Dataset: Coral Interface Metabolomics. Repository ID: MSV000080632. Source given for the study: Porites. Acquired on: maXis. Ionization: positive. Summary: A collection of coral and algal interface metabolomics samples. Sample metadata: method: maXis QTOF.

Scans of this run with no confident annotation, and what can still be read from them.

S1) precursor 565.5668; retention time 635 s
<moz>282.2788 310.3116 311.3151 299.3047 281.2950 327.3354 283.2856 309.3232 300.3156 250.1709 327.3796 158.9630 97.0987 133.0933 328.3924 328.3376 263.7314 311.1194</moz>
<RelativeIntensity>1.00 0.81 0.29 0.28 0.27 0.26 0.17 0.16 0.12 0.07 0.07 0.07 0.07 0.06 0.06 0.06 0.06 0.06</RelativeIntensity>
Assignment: Likely formula C36H72N2O2 ([M+H]+, ion C36H73N2O2+).
Peaks: 327.3354 C20H43N2O+ | 310.3116 C20H40NO+ | 299.3047 C18H39N2O+ | 282.2788 C18H36NO+ | 281.2950 C18H37N2+
Candidates for C36H72N2O2 [M+H]+, with the chance of each: N-[2-(hexadecanoylamino)ethyl]octadecanamide, CCCCCCCCCCCCCCCCCC(=O)NCCNC(=O)CCCCCCCCCCCCCCC: 25% | N-[4-(hexadecanoylamino)butyl]hexadecanamide, CCCCCCCCCCCCCCCC(=O)NCCCCNC(=O)CCCCCCCCCCCCCCC: 14% | none of these: 61%

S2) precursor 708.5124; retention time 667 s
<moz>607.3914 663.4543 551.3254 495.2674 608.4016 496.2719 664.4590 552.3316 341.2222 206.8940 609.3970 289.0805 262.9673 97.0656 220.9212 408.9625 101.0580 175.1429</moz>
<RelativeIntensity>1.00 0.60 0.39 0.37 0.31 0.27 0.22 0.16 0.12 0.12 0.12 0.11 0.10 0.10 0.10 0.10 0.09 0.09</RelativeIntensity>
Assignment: Mass differences fit C2H7N to 663.4543. Low-mass fragments fit 97.0656 C6H9O+. No confident formula. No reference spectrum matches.

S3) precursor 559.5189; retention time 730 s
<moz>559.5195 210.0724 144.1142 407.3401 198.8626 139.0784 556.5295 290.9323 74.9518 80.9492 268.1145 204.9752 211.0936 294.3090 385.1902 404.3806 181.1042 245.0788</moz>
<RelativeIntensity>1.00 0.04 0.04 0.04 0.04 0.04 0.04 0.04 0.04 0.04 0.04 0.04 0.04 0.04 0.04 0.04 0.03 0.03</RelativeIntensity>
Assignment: Tentative composition C34H68N2NaO2+. Another ion of the same compound would help confirm this.

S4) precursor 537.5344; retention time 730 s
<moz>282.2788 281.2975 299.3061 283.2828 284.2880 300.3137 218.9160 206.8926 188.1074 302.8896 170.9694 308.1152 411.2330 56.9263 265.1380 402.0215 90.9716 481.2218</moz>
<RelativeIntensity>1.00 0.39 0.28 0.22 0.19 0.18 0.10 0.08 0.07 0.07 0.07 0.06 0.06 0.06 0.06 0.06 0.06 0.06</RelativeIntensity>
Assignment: Likely formula C34H68N2O2 ([M+H]+, ion C34H69N2O2+). Class: Fatty Acyls.
Peaks: 299.3061 C18H39N2O+ | 282.2788 C18H36NO+
Candidates for C34H68N2O2 [M+H]+, with the chance of each: N-[2-(hexadecanoylamino)ethyl]hexadecanamide, CCCCCCCCCCCCCCCC(=O)NCCNC(=O)CCCCCCCCCCCCCCC: 31% | 2-hexyl-N-[2-(2-hexyldecanoylamino)ethyl]decanamide, CCCCCCCCC(CCCCCC)C(=O)NCCNC(=O)C(CCCCCC)CCCCCCCC: 5% | none of these: 64%

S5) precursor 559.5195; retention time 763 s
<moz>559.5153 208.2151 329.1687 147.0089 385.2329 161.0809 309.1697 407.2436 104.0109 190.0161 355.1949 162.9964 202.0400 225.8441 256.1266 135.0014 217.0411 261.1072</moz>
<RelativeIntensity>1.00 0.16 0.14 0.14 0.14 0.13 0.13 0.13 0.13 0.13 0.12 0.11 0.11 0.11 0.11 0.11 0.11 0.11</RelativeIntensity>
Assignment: Tentative composition C34H68N2NaO2+. Another ion of the same compound would help confirm this.

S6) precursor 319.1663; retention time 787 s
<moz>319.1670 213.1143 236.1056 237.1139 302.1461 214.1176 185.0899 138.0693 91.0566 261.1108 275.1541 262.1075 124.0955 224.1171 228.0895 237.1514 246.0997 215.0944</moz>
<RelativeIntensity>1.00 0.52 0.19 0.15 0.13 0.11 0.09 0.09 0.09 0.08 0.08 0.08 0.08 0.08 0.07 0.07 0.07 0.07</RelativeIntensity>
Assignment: Tentative composition C18H19N6+.
